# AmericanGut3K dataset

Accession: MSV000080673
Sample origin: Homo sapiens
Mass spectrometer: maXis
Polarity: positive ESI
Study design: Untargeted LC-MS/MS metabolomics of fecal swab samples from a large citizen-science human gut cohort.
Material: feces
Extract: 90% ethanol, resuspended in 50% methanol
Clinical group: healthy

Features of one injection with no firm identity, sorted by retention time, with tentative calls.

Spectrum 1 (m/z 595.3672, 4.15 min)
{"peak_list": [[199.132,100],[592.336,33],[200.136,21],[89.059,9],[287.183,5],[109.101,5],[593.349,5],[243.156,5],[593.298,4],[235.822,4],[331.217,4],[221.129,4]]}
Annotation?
By mass alone: 109.101 C8H13+, 89.059 C4H9O2+.

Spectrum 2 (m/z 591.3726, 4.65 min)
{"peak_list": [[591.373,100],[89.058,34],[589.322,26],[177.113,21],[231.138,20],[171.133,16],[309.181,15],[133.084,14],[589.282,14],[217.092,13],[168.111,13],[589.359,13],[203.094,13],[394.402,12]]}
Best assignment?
No annotation.

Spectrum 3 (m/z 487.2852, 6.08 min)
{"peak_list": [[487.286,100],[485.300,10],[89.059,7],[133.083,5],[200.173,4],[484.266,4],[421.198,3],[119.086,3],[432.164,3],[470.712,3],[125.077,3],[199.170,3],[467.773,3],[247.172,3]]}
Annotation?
By mass alone: 119.086 C9H11+, 89.059 C4H9O2+. Often a marker: 89.059 (polyethylene glycol unit); isomers are possible.

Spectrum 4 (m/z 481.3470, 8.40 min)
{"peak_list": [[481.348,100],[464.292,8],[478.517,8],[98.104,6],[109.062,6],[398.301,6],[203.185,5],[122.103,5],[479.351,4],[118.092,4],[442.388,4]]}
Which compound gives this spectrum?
Tentative composition C26H50NaO6+. This ion alone may not settle the call.

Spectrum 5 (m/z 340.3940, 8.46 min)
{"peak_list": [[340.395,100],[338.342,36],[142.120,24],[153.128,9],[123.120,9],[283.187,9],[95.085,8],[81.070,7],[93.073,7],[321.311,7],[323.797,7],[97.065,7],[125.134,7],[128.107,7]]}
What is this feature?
By mass alone: 97.065 C6H9O+, 95.085 C7H11+, 81.070 C6H9+.
